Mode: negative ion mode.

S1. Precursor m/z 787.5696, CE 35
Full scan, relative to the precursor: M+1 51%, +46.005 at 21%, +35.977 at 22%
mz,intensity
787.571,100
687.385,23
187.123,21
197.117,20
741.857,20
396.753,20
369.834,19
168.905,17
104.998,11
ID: Ion formula probably C45H80NaO9-. Another ion of the same compound would help confirm this. Elutes at 276 s.

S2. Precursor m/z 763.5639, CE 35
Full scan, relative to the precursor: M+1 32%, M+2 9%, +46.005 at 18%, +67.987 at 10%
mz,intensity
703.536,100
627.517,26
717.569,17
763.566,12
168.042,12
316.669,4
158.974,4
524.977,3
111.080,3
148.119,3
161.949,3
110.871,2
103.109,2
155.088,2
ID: Likely the lipid SM 34:1;O3 (C39H79N2O7P, [M+HCOO]-). This scan alone may not settle the call. Elutes at 279 s.
Assigned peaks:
m/z 168.042 C4H11NO4P-
m/z 703.536 C38H76N2O7P-
m/z 763.566 C40H80N2O9P- (precursor)

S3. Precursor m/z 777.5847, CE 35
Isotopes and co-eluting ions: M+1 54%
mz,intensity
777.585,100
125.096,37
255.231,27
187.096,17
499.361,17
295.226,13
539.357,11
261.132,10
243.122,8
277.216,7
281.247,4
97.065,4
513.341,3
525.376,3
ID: Ion formula probably C46H81O9-. Elutes at 276 s.
Assigned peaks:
m/z 97.065 C6H9O-
m/z 125.096 C8H13O-
m/z 187.096 C9H15O4-
m/z 243.122 C12H19O5-
m/z 255.231 C16H31O2-
m/z 261.132 C12H21O6-
m/z 277.216 C18H29O2-
m/z 281.247 C18H33O2-
m/z 295.226 C18H31O3-
m/z 499.361 C28H51O7-
m/z 513.341 C28H49O8-
m/z 525.376 C30H53O7-
m/z 539.357 C30H51O8-
m/z 777.585 C46H81O9- (precursor)

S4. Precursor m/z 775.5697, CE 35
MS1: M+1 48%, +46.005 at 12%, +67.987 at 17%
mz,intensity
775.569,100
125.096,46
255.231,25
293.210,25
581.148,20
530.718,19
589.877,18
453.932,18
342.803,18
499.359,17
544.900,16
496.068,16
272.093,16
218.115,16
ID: Ion formula C46H79O9-; adduct and structure open. This scan alone may not settle the call. Elutes at 278 s.

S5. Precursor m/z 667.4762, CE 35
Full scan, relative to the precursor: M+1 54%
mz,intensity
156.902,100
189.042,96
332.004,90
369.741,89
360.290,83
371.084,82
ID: Ion formula probably C38H67O9-. Another ion of the same compound would help confirm this. Much of the strong signal is not assigned to this ion. Elutes at 276 s.

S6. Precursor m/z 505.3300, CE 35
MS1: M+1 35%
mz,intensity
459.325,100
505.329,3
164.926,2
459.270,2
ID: Ion formula C33H45O4-; adduct and structure open. This scan alone may not settle the call. Elutes at 275 s.
Assigned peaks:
m/z 459.325 C32H43O2-
m/z 505.329 C33H45O4- (precursor)

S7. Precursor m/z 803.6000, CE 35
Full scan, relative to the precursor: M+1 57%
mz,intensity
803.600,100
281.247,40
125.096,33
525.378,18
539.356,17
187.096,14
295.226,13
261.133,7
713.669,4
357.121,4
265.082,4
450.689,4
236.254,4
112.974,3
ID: Ion formula probably C48H83O9-. Elutes at 277 s.
Assigned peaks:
m/z 125.096 C8H13O-
m/z 187.096 C9H15O4-
m/z 261.133 C12H21O6-
m/z 281.247 C18H33O2-
m/z 295.226 C18H31O3-
m/z 357.121 C16H21O9-
m/z 525.378 C30H53O7-
m/z 539.356 C30H51O8-
m/z 803.600 C48H83O9- (precursor)

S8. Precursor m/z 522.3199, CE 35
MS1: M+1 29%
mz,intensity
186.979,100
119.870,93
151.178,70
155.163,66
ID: Ion formula probably C25H49NO8P-. Elutes at 277 s.

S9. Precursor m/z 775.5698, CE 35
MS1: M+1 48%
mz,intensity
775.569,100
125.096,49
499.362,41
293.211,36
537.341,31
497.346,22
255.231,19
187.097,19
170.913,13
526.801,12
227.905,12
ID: C46H79O9-; most likely C46H80O9 as [M-H]-. No structure assigned. Elutes at 282 s.
Assigned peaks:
m/z 125.096 C8H13O-
m/z 187.097 C9H15O4-
m/z 255.231 C16H31O2-
m/z 293.211 C18H29O3-
m/z 497.346 C28H49O7-
m/z 499.362 C28H51O7-
m/z 537.341 C30H49O8-
m/z 775.569 C46H79O9- (precursor)

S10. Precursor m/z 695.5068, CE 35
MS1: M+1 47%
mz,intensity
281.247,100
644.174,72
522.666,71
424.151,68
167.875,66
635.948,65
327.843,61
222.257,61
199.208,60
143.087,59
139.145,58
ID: Ion formula probably C38H70F3O7-. Another ion of the same compound would help confirm this. Much of the strong signal is not assigned to this ion. Elutes at 277 s.

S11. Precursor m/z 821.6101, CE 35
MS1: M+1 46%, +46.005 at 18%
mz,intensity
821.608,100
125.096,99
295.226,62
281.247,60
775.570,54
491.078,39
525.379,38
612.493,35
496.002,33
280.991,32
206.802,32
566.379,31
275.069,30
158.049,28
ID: Ion formula probably C48H85O10-. Elutes at 281 s.
Assigned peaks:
m/z 125.096 C8H13O-
m/z 275.069 C18H11O3-
m/z 281.247 C18H33O2-
m/z 295.226 C18H31O3-
m/z 525.379 C30H53O7-
m/z 775.570 C46H79O9-
m/z 821.608 C48H85O10- (precursor)

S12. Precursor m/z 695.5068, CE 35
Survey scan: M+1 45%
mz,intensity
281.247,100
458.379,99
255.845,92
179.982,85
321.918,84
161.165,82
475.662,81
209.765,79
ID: Reads as inorganic or metal-containing ion. Elutes at 280 s.

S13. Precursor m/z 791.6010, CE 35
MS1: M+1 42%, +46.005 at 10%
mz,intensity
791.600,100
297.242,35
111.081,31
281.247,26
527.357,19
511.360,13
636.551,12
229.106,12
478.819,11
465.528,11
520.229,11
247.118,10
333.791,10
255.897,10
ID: Ion formula probably C47H83O9-. Elutes at 278 s.
Assigned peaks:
m/z 111.081 C7H11O-
m/z 229.106 C11H17O5-
m/z 247.118 C11H19O6-
m/z 281.247 C18H33O2-
m/z 297.242 C18H33O3-
m/z 511.360 C29H51O7-
m/z 527.357 C29H51O8-
m/z 791.600 C47H83O9- (precursor)

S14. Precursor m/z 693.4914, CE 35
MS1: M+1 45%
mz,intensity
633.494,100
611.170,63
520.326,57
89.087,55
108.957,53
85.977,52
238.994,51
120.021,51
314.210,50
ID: Ion formula probably C38H68F3O7-. Another ion of the same compound would help confirm this. Elutes at 277 s.

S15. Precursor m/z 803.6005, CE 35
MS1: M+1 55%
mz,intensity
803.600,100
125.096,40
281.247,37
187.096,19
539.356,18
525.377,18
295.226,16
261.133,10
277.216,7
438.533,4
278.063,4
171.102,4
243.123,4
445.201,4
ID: Ion formula probably C48H83O9-. Elutes at 281 s.
Assigned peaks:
m/z 125.096 C8H13O-
m/z 171.102 C9H15O3-
m/z 187.096 C9H15O4-
m/z 243.123 C12H19O5-
m/z 261.133 C12H21O6-
m/z 277.216 C18H29O2-
m/z 281.247 C18H33O2-
m/z 295.226 C18H31O3-
m/z 525.377 C30H53O7-
m/z 539.356 C30H51O8-
m/z 803.600 C48H83O9- (precursor)

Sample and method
Organism or sample type: Homo sapiens
Mass spectrometer: Obitrap ID-X Tribrid
Run details: decomposition stage: Fresh; material: tibial bone; clinical group: deceased body donor; method: HILIC, negative ESI, metabolomics; time: 2-10 days (fresh, pre-placement)
Title: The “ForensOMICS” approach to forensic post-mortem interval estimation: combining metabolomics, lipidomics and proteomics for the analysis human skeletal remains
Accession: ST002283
